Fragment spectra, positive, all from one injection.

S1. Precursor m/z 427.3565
[165.0910,100] <C10H13O2+>, [69.0702,27] <C5H9+>
[205.1222,12] <C13H17O2+>, [83.0856,12] <C6H11+>
[57.0703,10] <C4H9+>, [149.0961,8] <C10H13O+>
[191.1064,8] <C12H15O2+>, [163.1117,7] <C11H15O+>
[97.1011,7] <C7H13+>, [89.0597,6]
[177.0909,6] <C11H13O2+>, [81.0700,6] <C6H9+>
[121.0646,6] <C8H9O+>, [427.3566,6] <C29H47O2+ (precursor)>
Interpretation: Likely formula C29H46O2 ([M+H]+, ion C29H47O2+). Class: Prenol lipids. Estimated probability 0.84. Retention time: 8.0 min.
Candidates for C29H46O2 [M+H]+, with the chance of each: CC(C)=CCCC(C)=CCCC(C)CCCC1(C)CCc2c(C)c(O)c(C)c(C)c2O1 (49%); other (51%)

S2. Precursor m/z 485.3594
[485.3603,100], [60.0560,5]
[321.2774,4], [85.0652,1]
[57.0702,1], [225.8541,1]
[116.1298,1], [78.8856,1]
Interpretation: Best ion formula, uncertain: C26H49N2O6+. Another ion of the same compound would help confirm this. Retention time: 7.7 min.

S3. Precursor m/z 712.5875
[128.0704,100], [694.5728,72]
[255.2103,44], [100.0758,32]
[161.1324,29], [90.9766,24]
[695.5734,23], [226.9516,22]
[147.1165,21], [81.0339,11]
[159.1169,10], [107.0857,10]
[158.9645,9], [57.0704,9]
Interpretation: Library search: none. No confident formula. Low-mass fragments fit 161.1324 C12H17+, 159.1169 C12H15+, 147.1165 C11H15+, 128.0704 C6H10NO2+, 107.0857 C8H11+, 100.0758 C5H10NO+, 81.0339 C5H5O+, 57.0704 C4H9+. Retention time: 8.4 min.

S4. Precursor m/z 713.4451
[357.2787,100] <C24H37O2+>, [713.4434,22] <C36H66NaO12+ (precursor)>
[161.1322,20] <C12H17+>, [147.1168,18] <C11H15+>
[694.5726,15], [149.1320,14] <C11H17+>
[255.2099,13] <C19H27+>, [81.0701,12] <C6H9+>
[226.9515,11], [128.0704,11]
[261.1839,11] <C17H25O2+>, [95.0853,8] <C7H11+>
[90.9764,8], [109.1008,8] <C8H13+>
Interpretation: Tentatively Octoxynol-11, CC(C)(C)CC(C)(C)c1ccc(OCCOCCOCCOCCOCCOCCOCCOCCOCCOCCOCCO)cc1 (C36H66O12, [M+Na]+). Class: Benzene and substituted derivatives. Another ion of the same compound would help confirm this. Estimated probability 0.70. Retention time: 8.3 min.

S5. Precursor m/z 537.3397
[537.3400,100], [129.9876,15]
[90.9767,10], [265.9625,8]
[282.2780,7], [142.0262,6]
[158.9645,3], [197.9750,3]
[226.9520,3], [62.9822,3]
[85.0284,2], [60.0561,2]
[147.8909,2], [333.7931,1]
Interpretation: The ion is C28H50NaO8+. Another ion of the same compound would help confirm this. Retention time: 8.3 min.

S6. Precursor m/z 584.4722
[89.0597,100] <C4H9O2+>, [133.0859,67] <C6H13O3+>
[371.2275,23] <C16H35O9+>, [177.1119,20] <C8H17O4+>
[141.0910,6] <C8H13O2+>, [57.0704,4] <C4H9+>
[87.0439,3]
Interpretation: [M+NH4]+ of C30H62O9; a weak lead is CCCCCCCCCCCCCCOCCOCCOCCOCCOCCOCCOCCOCCO or something close to it. Class: Organooxygen compounds. Estimated probability 0.60. Retention time: 7.6 min.
Candidates for C30H62O9 [M+NH4]+, with the chance of each: CCCCCCCCCCCCCCOCCOCCOCCOCCOCCOCCOCCOCCO (60%); other (40%)

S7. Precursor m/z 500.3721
[447.3242,100] <C31H43O2+ (2 H2O + NH3 lost)>, [90.9766,54]
[226.9513,48], [339.2671,37] <C24H35O+ (C7H15NO3 lost)>
[60.0559,35], [158.9644,19]
[315.1805,19], [121.1012,17] <C9H13+>
[321.2590,15] <C24H33+ (C7H17NO4 lost)>, [89.0594,15]
[57.0703,15] <C4H9+>, [159.1177,14] <C12H15+>
[80.9478,14], [81.0700,13] <C6H9+>
Interpretation: Best ion formula, uncertain: C31H50NO4+. Estimated probability 0.87. Retention time: 7.7 min.
Candidates for C31H46O4 [M+NH4]+, with the chance of each: C=C1C(=CC=C2CCCC3(C)C2CCC3C(C)CC2OC(=O)C(=C)C2CC(C)C)CC(O)CC1O (39%); C=C1C(=CC=C2CCCC3(C)C2CCC3C(C)CC2OC(=O)C(=C)C2CCCC)CC(O)CC1O (18%); C=C1C(=CC=C2CCCC3(C)C2CCC3C(C)CC2OC(=O)C(=C)C2CCC)CC(O)C(C)C1O (16%); other (27%)

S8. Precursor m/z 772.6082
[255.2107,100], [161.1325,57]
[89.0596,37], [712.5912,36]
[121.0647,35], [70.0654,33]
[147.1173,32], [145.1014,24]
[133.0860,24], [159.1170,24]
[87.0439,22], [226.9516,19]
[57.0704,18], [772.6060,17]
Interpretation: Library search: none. No confident formula. Low-mass fragments fit 161.1325 C12H17+, 159.1170 C12H15+, 147.1173 C11H15+, 145.1014 C11H13+, 133.0860 C6H13O3+, 121.0647 C8H9O+, 89.0596 C4H9O2+, 87.0439 C4H7O2+, 70.0654 C4H8N+, 57.0704 C4H9+. Often a marker: 133.0860 (polyethylene glycol unit), 89.0596 (polyethylene glycol unit), 70.0654 (proline immonium); isomers are possible. Retention time: 8.3 min.

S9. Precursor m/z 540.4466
[89.0597,100], [133.0859,80]
[57.0703,38] <C4H9+>, [327.2007,37] <C14H31O8+>
[200.9521,20], [177.1123,20]
[64.9777,20], [481.3669,17]
[405.2971,10], [87.0440,5] <C4H7O2+>
[80.9480,4], [90.9766,3]
[60.0560,3], [221.1389,3]
Interpretation: [M+NH4]+ of C28H58O8; a weak lead is CCCCCCCCCCCCCCOCCOCCOCCOCCOCCOCCOCCO or something close to it. Class: Organooxygen compounds. Estimated probability 0.52. Retention time: 7.6 min.
Candidates for C28H58O8 [M+NH4]+, with the chance of each: CCCCCCCCCCCCCCOCCOCCOCCOCCOCCOCCOCCO (47%); other (53%)

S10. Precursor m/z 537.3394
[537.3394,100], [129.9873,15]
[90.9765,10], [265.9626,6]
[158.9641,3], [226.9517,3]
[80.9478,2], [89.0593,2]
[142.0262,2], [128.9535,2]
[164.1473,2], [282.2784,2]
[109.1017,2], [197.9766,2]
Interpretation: Best ion formula, uncertain: C28H50NaO8+. Another ion of the same compound would help confirm this. Retention time: 7.9 min.

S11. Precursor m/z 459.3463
[165.0909,100] <C10H13O2+>, [129.9875,41]
[60.0559,24], [90.9767,14]
[459.3492,12] <C29H47O4+ (precursor)>, [57.0703,11] <C4H9+>
[191.1069,10] <C12H15O2+>, [109.1011,9] <C8H13+>
[205.1221,9] <C13H17O2+>, [81.0699,8] <C6H9+>
[93.0695,8] <C7H9+>, [80.9479,8]
[95.0855,7] <C7H11+>, [55.0548,7] <C4H7+>
Interpretation: Best ion formula, uncertain: C29H47O4+. Estimated probability 0.87. Retention time: 7.8 min.
Candidates for C29H46O4 [M+H]+, with the chance of each: Cc1c(C)c2c(c(C)c1OCCCCC(=O)O)CCC(C)(C=CCC(C)CCCC(C)C)O2 (8%); CCCC(Oc1c(C)c(C)c2c(c1C)CCC(C)(C=CCC(C)CCCC(C)C)O2)C(=O)O (4%); CC(=CCCC1(C)CCc2c(C)c(O)c(C)c(C)c2O1)CCCC(C)CCCC(C)C(=O)O (in silico) (3%); other (85%)

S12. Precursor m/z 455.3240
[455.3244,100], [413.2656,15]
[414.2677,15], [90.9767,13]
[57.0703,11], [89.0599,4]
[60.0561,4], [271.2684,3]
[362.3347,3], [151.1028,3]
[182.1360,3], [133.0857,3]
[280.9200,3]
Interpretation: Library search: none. No confident formula. Low-mass fragments fit 133.0857 C6H13O3+, 89.0599 C4H9O2+, 57.0703 C4H9+. Often a marker: 133.0857 (polyethylene glycol unit), 89.0599 (polyethylene glycol unit); isomers are possible. Retention time: 7.9 min.

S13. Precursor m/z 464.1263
[464.1271,100] <C23H24ClFNO6+ (precursor)>, [378.0531,37] <C18H14ClFNO5+ (C5H10O lost)>
[165.0911,33] <C10H13O2+>, [360.0427,16] <C18H12ClFNO4+ (C5H12O2 lost)>
[149.0960,16] <C10H13O+>, [395.2770,9]
[90.9766,7], [69.0701,7] <C5H9+>
[166.0941,4], [83.0856,3] <C6H11+>
[205.1223,3] <C13H17O2+>, [445.4532,3]
[362.0595,3], [395.2266,3]
Interpretation: [M+H]+ of C23H23ClFNO6; a weak lead is COc1cc2c(cc1Cc1ccc(O)c(Cl)c1F)c(=O)c(C(=O)O)cn2C(CO)C(C)C or something close to it. Class: Quinolines and derivatives. Estimated probability 0.51. Retention time: 8.1 min.
Candidates for C23H23ClFNO6 [M+H]+, with the chance of each: COc1cc2c(cc1Cc1ccc(O)c(Cl)c1F)c(=O)c(C(=O)O)cn2C(CO)C(C)C (12%); COc1cc2c(cc1Cc1cc(O)cc(Cl)c1F)c(=O)c(C(=O)O)cn2C(CO)C(C)C (4%); COc1cc2c(cc1C(O)c1cccc(Cl)c1F)c(=O)c(C(=O)O)cn2C(CO)C(C)C (4%); COc1cc(Cc2cccc(Cl)c2F)c2c(c1)N(C(CO)C(C)C)C(=O)C(C(=O)O)C2=O (3%); other (77%)

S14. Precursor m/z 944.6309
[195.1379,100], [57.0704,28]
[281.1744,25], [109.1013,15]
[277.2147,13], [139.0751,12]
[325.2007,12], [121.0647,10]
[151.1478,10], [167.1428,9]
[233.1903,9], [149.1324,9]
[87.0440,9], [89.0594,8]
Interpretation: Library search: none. No confident formula. Low-mass fragments fit 151.1478 C11H19+, 149.1324 C11H17+, 121.0647 C8H9O+, 109.1013 C8H13+, 89.0594 C4H9O2+, 87.0440 C4H7O2+, 57.0704 C4H9+. Retention time: 8.1 min.

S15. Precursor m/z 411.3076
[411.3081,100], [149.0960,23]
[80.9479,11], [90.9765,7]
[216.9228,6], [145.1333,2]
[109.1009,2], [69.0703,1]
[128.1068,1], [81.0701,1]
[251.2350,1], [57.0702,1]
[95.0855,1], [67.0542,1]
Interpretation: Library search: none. No confident formula. Low-mass fragments fit 149.0960 C10H13O+, 109.1009 C8H13+, 69.0703 C5H9+. Retention time: 8.1 min.

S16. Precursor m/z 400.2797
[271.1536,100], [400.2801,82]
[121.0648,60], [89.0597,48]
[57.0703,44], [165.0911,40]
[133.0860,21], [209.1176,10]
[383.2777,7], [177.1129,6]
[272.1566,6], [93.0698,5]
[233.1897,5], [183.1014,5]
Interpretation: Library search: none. Candidate ion formulas, none certain: C20H38N3O5+ (89% of fragment height). Low-mass fragments fit 133.0860 C6H13O3+, 121.0648 C8H9O+, 93.0698 C7H9+, 89.0597 C4H9O2+, 57.0703 C4H9+. Often a marker: 133.0860 (polyethylene glycol unit), 89.0597 (polyethylene glycol unit); isomers are possible. Retention time: 8.2 min.

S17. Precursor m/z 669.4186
[669.4170,100] <C34H62NaO11+ (precursor)>, [89.0596,39] <C4H9O2+>
[57.0702,12] <C4H9+>, [133.0858,11] <C6H13O3+>
[87.0443,8] <C4H7O2+>, [283.2603,7]
[177.1116,7] <C8H17O4+>, [168.0460,6]
[644.9658,6], [70.0014,6]
[94.0270,6]
Interpretation: Likely formula C34H62O11 ([M+Na]+, ion C34H62NaO11+). Another ion of the same compound would help confirm this. Estimated probability 0.72. Retention time: 8.0 min.

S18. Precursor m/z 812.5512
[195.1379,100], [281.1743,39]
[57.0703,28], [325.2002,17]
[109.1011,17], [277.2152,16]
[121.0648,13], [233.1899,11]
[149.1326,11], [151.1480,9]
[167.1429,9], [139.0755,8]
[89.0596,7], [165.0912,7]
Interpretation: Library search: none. No confident formula. Low-mass fragments fit 151.1480 C11H19+, 149.1326 C11H17+, 121.0648 C8H9O+, 109.1011 C8H13+, 89.0596 C4H9O2+, 57.0703 C4H9+. Retention time: 8.2 min.

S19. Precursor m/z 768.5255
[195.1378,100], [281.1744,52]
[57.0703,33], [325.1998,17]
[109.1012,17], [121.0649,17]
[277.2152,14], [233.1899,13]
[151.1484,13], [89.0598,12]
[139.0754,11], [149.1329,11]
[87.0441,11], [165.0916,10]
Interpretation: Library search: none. No confident formula. Low-mass fragments fit 165.0916 C10H13O2+, 151.1484 C11H19+, 149.1329 C11H17+, 121.0649 C8H9O+, 109.1012 C8H13+, 89.0598 C4H9O2+, 87.0441 C4H7O2+, 57.0703 C4H9+. Retention time: 8.2 min.

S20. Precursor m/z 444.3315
[315.1797,100] <C16H27O6+ (*c1ccc(OCCOCCOCCOCCOCCO)cc1)>, [165.0909,84] <C10H13O2+>
[89.0597,79], [121.0647,69] <C8H9O+>
[133.0858,56], [57.0703,48] <C4H9+ (*C(C)(C)C)>
[427.3044,26] <C24H43O6+ (NH3 lost)>, [90.9765,21]
[277.2153,18], [209.1171,16] <C12H17O3+>
[233.1900,15] <C16H25O+ (*CCOc1ccc(C(C)(C)CC(C)(C)C)cc1)>, [158.9639,13]
[147.0802,11] <C10H11O+>, [316.1828,9]
Interpretation: [M+NH4]+ of C24H42O6, probably CC(C)(C)CC(C)(C)c1ccc(OCCOCCOCCOCCOCCO)cc1. Class: Benzene and substituted derivatives. Estimated probability 0.76. Retention time: 8.0 min.
Candidates for C24H42O6 [M+NH4]+, with the chance of each: CC(C)(C)CC(C)(C)c1ccc(OCCOCCOCCOCCOCCO)cc1 (76%); other (24%)

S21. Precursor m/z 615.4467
[89.0597,100], [133.0858,66]
[57.0703,45] <C4H9+>, [121.0646,38] <C8H9O+>
[165.0909,28] <C10H13O2+>, [177.1121,18]
[277.2162,15] <C18H29O2+>, [147.0806,13] <C10H11O+>
[216.9233,12], [233.1900,11] <C16H25O+>
[221.1537,11] <C14H21O2+>, [209.1176,11] <C12H17O3+>
[333.2789,9] <C22H37O2+>, [87.0441,5] <C4H7O2+>
Interpretation: Best ion formula, uncertain: C34H63O9+. Another ion of the same compound would help confirm this. Estimated probability 0.52. Retention time: 7.6 min.

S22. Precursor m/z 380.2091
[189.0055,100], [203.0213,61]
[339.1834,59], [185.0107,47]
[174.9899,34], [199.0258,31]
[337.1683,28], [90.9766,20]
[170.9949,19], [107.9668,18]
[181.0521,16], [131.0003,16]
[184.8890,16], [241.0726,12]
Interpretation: Likely metal adduct ion. Estimated probability 0.57. Retention time: 8.2 min.

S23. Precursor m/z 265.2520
[265.2521,100] <C18H33O+ (precursor)>, [129.9876,49]
[121.1011,42] <C9H13+ (C9H20O lost)>, [95.0854,39] <C7H11+ (C11H22O lost)>
[69.0701,35] <C5H9+ (C13H24O lost)>, [81.0700,32] <C6H9+ (C12H24O lost)>
[83.0856,30] <C6H11+ (C12H22O lost)>, [135.1167,30] <C10H15+ (C8H18O lost)>
[97.1012,28] <C7H13+ (C11H20O lost)>, [247.2418,28] <C18H31+ (H2O lost)>
[109.1011,24] <C8H13+ (C10H20O lost)>, [67.0545,22] <C5H7+ (C13H26O lost)>
[62.9821,18], [93.0698,16] <C7H9+ (C11H24O lost)>
Interpretation: The ion is C18H33O+. Class: Fatty Acyls. Estimated probability 1.00. Retention time: 7.7 min.

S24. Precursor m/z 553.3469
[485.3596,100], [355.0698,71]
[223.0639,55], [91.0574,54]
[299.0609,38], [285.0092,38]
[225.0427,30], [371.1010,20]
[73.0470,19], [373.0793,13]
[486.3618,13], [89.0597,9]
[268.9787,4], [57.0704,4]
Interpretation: Likely siloxane background ion. Estimated probability 0.95. Retention time: 8.1 min.

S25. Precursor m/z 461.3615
[165.0913,100] <C10H13O2+>, [90.9765,30]
[129.9872,16], [80.9479,9]
[416.9493,8], [60.0558,8]
[158.9640,8], [109.1007,7] <C8H13+>
[108.9116,6], [64.0544,5]
Interpretation: Best ion formula, uncertain: C29H49O4+. Class: Prenol lipids. Estimated probability 0.71. Retention time: 8.3 min.
Candidates for C29H48O4 [M+H]+, with the chance of each: 13'-carboxy-alpha-tocopherol, Cc1c(C)c2c(c(C)c1O)CCC(C)(CCCC(C)CCCC(C)CCCC(C)C(=O)O)O2 (39%); other (61%)

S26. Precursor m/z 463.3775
[165.0909,100] <C10H13O2+>, [427.3571,23] <C29H47O2+ (2 H2O lost)>
[69.0702,18] <C5H9+>, [205.1223,14] <C13H17O2+>
[83.0856,11] <C6H11+>, [97.1012,7] <C7H13+>
[191.1064,7] <C12H15O2+>, [163.1117,7] <C11H15O+>
[57.0703,7] <C4H9+>, [149.0962,7] <C10H13O+>
[177.0911,6] <C11H13O2+>, [81.0700,5] <C6H9+>
[111.1167,5] <C8H15+>, [203.1061,5] <C13H15O2+>
Interpretation: [M+H]+ of C29H50O4; a weak lead is Cc1c(C)c2c(c(C)c1O)CCC(C)(CCCC(C)CCCC(C)(O)CCCC(C)(C)O)O2 or something close to it. Class: Prenol lipids. Estimated probability 0.51. Retention time: 8.0 min.
Candidates for C29H50O4 [M+H]+, with the chance of each: Cc1c(C)c2c(c(C)c1O)CCC(C)(CCCC(C)CCCC(C)(O)CCCC(C)(C)O)O2 (15%); Cc1c(C)c2c(c(C)c1O)CCC(C)(CCCC(C)CC(O)CC(C)CCCC(C)(C)O)O2 (5%); other (80%)

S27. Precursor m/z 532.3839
[89.0597,100], [133.0859,58]
[57.0703,51] <C4H9+ (*C(C)(C)C)>, [121.0647,39] <C8H9O+>
[165.0910,29] <C10H13O2+>, [277.2158,27] <C18H29O2+ (*CCOCCOc1ccc(C(C)(C)CC(C)(C)C)cc1)>
[233.1899,24] <C16H25O+ (*CCOc1ccc(C(C)(C)CC(C)(C)C)cc1)>, [403.2324,20] <C20H35O8+ (*c1ccc(OCCOCCOCCOCCOCCOCCOCCO)cc1)>
[177.1123,17], [515.3582,16] <C28H51O8+ (NH3 lost)>
[147.0805,10] <C10H11O+>, [87.0440,9] <C4H7O2+>
[209.1174,8] <C12H17O3+>, [492.0977,8]
Interpretation: [M+NH4]+ of C28H50O8, probably CC(C)(C)CC(C)(C)c1ccc(OCCOCCOCCOCCOCCOCCOCCO)cc1. Class: Benzene and substituted derivatives. Estimated probability 0.77. Retention time: 8.2 min.
Candidates for C28H50O8 [M+NH4]+, with the chance of each: CC(C)(C)CC(C)(C)c1ccc(OCCOCCOCCOCCOCCOCCOCCO)cc1 (77%); other (23%)

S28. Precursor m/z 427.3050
[89.0597,100], [121.0647,90] <C8H9O+>
[165.0910,76] <C10H13O2+>, [57.0703,63] <C4H9+>
[133.0859,59], [315.1798,43] <C16H27O6+ (C8H16 lost)>
[209.1170,17] <C12H17O3+>, [233.1900,17] <C16H25O+ (C8H18O5 lost)>
[277.2152,15] <C18H29O2+ (C6H14O4 lost)>, [147.0806,12] <C10H11O+>
[93.0697,8] <C7H9+>, [177.1126,8]
[69.0702,6] <C5H9+>, [83.0856,6] <C6H11+>
Interpretation: Tentatively CC(C)(C)CC(C)(C)c1ccc(OCCOCCOCCOCCOCCO)cc1 (C24H42O6, [M+H]+). Class: Benzene and substituted derivatives. Estimated probability 0.70. Retention time: 8.0 min.
Candidates for C24H42O6 [M+H]+, with the chance of each: CC(C)(C)CC(C)(C)c1ccc(OCCOCCOCCOCCOCCO)cc1 (70%); other (30%)

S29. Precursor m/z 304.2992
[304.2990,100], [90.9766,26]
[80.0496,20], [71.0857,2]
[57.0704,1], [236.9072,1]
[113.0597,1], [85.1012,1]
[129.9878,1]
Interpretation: The ion is C21H38N+. Retention time: 8.3 min.

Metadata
Organism or sample type: Homo sapiens
Mass spectrometer: Q Exactive
Method: C18 RP UHPLC positive, Q Exactive
Material: stool
Treatment: stored in buffer
Title: Neurogerm Core buffer-stored samples.
